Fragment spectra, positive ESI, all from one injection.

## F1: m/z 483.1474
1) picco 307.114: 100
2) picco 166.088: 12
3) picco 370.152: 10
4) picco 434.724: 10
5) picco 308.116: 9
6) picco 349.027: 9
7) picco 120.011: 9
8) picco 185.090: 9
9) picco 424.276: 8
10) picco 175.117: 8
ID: No confident match or formula.

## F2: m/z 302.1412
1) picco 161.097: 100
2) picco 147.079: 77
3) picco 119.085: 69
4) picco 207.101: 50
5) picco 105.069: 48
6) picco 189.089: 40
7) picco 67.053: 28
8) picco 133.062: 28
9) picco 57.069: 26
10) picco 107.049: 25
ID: Tentative composition C14H24NO4S+.

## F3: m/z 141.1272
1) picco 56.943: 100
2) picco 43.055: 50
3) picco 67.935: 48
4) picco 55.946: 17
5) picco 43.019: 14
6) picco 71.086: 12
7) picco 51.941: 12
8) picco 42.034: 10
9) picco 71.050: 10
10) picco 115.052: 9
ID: Tentative composition C9H17O+. This spectrum alone may not be enough to confirm it. Some main peaks are unassigned, so the spectrum may be mixed.

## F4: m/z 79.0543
1) picco 51.023: 100 = C4H3+ (loss of C2H4)
2) picco 77.040: 85
3) picco 53.038: 21 = C4H5+ (loss of C2H2)
4) picco 50.015: 11 = C4H2+•
5) picco 60.973: 7
6) picco 47.218: 7
7) picco 53.241: 5
8) picco 51.129: 4
9) picco 46.986: 3
ID: Tentative composition C6H7+. (p = 0.84).

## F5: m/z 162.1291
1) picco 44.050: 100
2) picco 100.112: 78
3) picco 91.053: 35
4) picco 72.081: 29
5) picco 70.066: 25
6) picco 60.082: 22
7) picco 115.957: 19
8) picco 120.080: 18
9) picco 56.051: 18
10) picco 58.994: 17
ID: Fragments with one fitting formula: 100.112 C6H14N+, 44.050 C2H6N+.

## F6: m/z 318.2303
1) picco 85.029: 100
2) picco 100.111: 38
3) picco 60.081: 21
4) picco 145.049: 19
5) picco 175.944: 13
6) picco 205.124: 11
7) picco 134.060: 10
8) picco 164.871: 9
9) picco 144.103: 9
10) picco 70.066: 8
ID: Fragments with one fitting formula: 100.111 C6H14N+, 85.029 C4H5O2+, 60.081 C3H10N+. Commonly read as 85.029 (the acylcarnitine marker), though other structures fit.

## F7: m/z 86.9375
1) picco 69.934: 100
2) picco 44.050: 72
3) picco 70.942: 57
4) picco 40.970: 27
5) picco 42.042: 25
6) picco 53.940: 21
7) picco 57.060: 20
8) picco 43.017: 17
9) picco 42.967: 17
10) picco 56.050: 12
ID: No annotation.

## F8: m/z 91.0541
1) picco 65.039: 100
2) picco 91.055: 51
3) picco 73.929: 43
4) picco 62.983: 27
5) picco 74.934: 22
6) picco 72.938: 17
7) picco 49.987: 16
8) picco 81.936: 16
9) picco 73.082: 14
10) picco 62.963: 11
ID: Tentative composition C7H7+. Possibly formed in the source. Some main peaks are unassigned, so the spectrum may be mixed.

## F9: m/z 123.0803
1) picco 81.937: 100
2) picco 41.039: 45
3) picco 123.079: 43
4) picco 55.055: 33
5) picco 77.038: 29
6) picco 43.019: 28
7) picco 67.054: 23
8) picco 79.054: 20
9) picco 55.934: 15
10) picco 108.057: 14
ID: Ion formula C8H11O+; adduct and structure open. Possibly formed in the source.

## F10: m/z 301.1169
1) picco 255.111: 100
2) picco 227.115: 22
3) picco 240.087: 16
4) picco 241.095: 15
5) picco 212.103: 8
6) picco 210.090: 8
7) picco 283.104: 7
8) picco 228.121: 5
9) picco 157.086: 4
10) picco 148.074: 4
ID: Mass differences fit CH2O2 to 255.111, C2H4O2 to 241.095.

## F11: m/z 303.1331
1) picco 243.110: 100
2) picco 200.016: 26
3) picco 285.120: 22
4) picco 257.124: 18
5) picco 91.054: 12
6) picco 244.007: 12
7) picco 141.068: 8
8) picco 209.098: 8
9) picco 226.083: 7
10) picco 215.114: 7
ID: Tentative composition C16H19N2O4+. Some main peaks are unassigned, so the spectrum may be mixed.

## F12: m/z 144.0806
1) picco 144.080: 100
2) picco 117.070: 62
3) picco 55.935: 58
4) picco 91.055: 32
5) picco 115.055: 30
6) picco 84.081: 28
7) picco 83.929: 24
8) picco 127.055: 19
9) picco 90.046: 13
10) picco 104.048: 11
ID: Ion formula C10H10N+; adduct and structure open.

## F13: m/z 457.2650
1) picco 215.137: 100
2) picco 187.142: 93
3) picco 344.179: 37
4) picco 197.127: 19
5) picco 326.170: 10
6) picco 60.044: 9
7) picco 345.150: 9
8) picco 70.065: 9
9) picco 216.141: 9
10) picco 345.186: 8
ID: Tentative composition C21H37N4O7+.

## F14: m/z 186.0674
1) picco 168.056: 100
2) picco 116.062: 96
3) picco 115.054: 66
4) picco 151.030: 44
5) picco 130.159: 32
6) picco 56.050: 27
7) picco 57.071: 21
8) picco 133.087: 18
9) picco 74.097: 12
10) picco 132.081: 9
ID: Tentative composition C9H13ClNO+. This spectrum alone may not be enough to confirm it.

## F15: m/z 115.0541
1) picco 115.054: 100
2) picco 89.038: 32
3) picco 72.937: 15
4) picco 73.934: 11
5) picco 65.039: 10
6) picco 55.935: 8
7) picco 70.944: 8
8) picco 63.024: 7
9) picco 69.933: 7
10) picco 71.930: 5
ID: Fragments with one fitting formula: 89.038 C7H5+.

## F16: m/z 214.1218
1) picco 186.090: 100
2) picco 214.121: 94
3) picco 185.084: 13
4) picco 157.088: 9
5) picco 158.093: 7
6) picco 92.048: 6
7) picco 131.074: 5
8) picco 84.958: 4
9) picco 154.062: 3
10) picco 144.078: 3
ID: Mass differences fit C2H4 to 186.090. Ranked ion formulas (unconfirmed): C14H16NO+, score 0.66.

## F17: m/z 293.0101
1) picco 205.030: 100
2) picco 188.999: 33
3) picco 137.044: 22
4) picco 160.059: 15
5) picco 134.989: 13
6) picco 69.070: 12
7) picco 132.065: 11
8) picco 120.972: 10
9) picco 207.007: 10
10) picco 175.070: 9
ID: Fragments with one fitting formula: 69.070 C5H9+.

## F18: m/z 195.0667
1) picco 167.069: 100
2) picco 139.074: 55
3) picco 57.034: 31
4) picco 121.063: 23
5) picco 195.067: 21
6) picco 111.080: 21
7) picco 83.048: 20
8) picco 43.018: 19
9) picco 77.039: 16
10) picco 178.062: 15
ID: Fragments with one fitting formula: 43.018 C2H3O+.

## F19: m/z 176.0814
1) picco 148.051: 100 = C7H6N3O+ (loss of C2H4)
2) picco 78.035: 63
3) picco 133.075: 42 = C8H9N2+ (loss of HNCO)
4) picco 176.080: 37 = C9H10N3O+ precursor
5) picco 98.007: 17
6) picco 93.044: 15 = C5H5N2+ (loss of C4H5NO)
7) picco 130.070: 12
8) picco 120.030: 12
9) picco 60.055: 11
10) picco 120.078: 10
ID: Ion C9H10N3O+, likely [M+H]+ of C9H9N3O; structure open. (p = 0.81).

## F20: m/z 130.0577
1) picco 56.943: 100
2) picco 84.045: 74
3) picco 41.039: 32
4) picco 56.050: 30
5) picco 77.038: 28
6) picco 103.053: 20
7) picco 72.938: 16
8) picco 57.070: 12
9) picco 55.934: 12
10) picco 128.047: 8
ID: Fragments with one fitting formula: 57.070 C4H9+, 56.050 C3H6N+.

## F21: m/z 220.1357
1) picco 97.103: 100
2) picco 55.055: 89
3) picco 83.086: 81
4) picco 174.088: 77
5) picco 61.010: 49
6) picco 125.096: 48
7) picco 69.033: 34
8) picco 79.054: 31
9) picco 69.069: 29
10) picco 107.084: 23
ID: Fragments with one fitting formula: 83.086 C6H11+.

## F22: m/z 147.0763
1) picco 84.044: 100 = C4H6NO+ (loss of CH5NO2)
2) picco 71.953: 26
3) picco 90.902: 14
4) picco 56.050: 13 = C3H6N+ (loss of C2H5NO3)
5) picco 91.055: 12
6) picco 86.939: 9
7) picco 97.934: 9
8) picco 41.039: 9 = C3H5+
9) picco 84.081: 7
10) picco 52.948: 6
ID: Ion C5H11N2O3+, likely [M+H]+ of C5H10N2O3; structure open. (p = 0.89).
Chance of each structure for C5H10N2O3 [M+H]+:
Glutamine, NC(=O)CCC(N)C(=O)O 0.19
something else 0.81

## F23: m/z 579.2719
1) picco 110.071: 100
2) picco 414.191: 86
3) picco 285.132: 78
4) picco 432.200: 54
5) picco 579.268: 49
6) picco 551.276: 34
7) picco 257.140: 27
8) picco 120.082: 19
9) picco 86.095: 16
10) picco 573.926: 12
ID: Mass differences fit CO to 551.276. Fragments with one fitting formula: 110.071 C5H8N3+. Commonly read as 110.071 (histidine immonium), though other structures fit.

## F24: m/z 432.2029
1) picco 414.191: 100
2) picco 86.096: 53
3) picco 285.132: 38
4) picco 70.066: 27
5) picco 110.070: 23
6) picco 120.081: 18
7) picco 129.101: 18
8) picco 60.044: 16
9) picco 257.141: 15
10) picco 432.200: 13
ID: Mass differences fit H2O to 414.191. Fragments with one fitting formula: 120.081 C8H10N+, 110.070 C5H8N3+, 86.096 C5H12N+, 60.044 C2H6NO+. Commonly read as 120.081 (phenylalanine immonium), 110.070 (histidine immonium), 86.096 (leucine or isoleucine immonium), though other structures fit.

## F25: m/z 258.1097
1) picco 104.107: 100 = C5H14NO+
2) picco 86.096: 24 = C5H12N+
3) picco 125.001: 22
4) picco 164.871: 15
5) picco 184.070: 12
6) picco 98.097: 6 = C6H12N+
7) picco 131.066: 5
8) picco 60.081: 5 = C3H10N+
9) picco 240.101: 5
10) picco 184.863: 5
ID: Tentative composition C8H21NO6P+. This spectrum alone may not be enough to confirm it. (p = 0.57).

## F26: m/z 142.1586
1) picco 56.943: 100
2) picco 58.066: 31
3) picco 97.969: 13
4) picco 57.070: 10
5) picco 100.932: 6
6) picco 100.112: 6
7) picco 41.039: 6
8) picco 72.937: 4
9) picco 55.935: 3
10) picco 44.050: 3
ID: Tentative composition C9H20N+. Some main peaks are unassigned, so the spectrum may be mixed.

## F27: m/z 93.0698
1) picco 77.039: 100 = C6H5+ (loss of CH4)
2) picco 91.054: 36
3) picco 51.024: 27 = C4H3+ (loss of C3H6)
4) picco 60.987: 26
5) picco 44.993: 23
6) picco 82.980: 11
7) picco 62.989: 9
8) picco 65.039: 8 = C5H5+ (loss of C2H4)
9) picco 53.039: 6 = C4H5+ (loss of C3H4)
10) picco 41.038: 6 = C3H5+ (loss of C4H4)
ID: Tentative composition C7H9+. This spectrum alone may not be enough to confirm it. (p = 0.84).

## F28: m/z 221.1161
1) picco 121.064: 100 = C8H9O+
2) picco 119.085: 83 = C9H11+
3) picco 43.018: 82 = C2H3O+
4) picco 45.034: 68 = C2H5O+
5) picco 143.086: 63 = C11H11+ (loss of C2H6O3)
6) picco 55.018: 60 = C3H3O+
7) picco 153.052: 55
8) picco 95.048: 54 = C6H7O+
9) picco 81.071: 40
10) picco 93.071: 38
ID: Tentative composition C13H17O3+. (p = 0.57).

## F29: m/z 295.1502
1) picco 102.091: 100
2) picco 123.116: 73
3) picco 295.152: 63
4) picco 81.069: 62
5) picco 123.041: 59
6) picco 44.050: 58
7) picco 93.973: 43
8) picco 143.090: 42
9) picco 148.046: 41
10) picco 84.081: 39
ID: Fragments with one fitting formula: 123.116 C9H15+, 102.091 C5H12NO+, 84.081 C5H10N+, 44.050 C2H6N+. Commonly read as 84.081 (lysine or pipecolate immonium), though other structures fit.

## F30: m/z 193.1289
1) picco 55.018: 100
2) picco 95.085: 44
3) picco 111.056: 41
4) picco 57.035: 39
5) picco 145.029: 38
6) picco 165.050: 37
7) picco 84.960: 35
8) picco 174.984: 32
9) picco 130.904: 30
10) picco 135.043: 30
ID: Fragments with one fitting formula: 95.085 C7H11+.

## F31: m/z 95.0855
1) picco 55.055: 100 = C4H7+ (loss of C3H4)
2) picco 41.039: 97 = C3H5+ (loss of C4H6)
3) picco 67.054: 72 = C5H7+ (loss of C2H4)
4) picco 46.988: 38
5) picco 62.983: 37
6) picco 80.061: 31
7) picco 79.055: 29 = C6H7+ (loss of CH4)
8) picco 44.992: 24
9) picco 40.031: 24
10) picco 65.041: 24
ID: Ion formula C7H11+; adduct and structure open. A better scan would help confirm this. (p = 0.95).

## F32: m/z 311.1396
1) picco 188.069: 100 = C11H10NO2+
2) picco 107.049: 79 = C7H7O+
3) picco 85.029: 45 = C4H5O2+
4) picco 146.060: 24 = C9H8NO+
5) picco 121.101: 13 = C9H13+
6) picco 86.032: 11
7) picco 107.084: 11
8) picco 60.081: 10 = C3H10N+
9) picco 122.105: 8
10) picco 168.111: 8
ID: Ion C18H19N2O3+, likely [M+H]+ of C18H18N2O3; structure open. (p = 0.81).
Chance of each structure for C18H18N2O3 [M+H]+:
O=C(O)C(Cc1c[nH]c2ccccc12)NCc1ccc(O)cc1 0.38
O=C(O)C(Cc1c[nH]c2ccccc12)NCc1ccccc1O 0.04
something else 0.58

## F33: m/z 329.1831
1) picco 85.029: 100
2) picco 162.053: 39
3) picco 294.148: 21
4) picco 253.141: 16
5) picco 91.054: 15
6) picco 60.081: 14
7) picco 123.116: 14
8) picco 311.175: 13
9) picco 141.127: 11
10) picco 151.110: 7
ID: Fragments with one fitting formula: 141.127 C9H17O+, 91.054 C7H7+, 85.029 C4H5O2+, 60.081 C3H10N+. Commonly read as 85.029 (the acylcarnitine marker), though other structures fit.

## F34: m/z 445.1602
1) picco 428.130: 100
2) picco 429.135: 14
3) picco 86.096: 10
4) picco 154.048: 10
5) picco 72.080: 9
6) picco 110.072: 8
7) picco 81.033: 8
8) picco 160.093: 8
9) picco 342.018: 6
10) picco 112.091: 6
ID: Fragments with one fitting formula: 86.096 C5H12N+, 72.080 C4H10N+.

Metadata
Organism: Homo sapiens
Mass spectrometer: 6545 Q-TOF LC/MS
Dataset: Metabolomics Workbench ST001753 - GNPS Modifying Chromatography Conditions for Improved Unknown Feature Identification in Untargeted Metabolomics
Tags: GNPS
Repository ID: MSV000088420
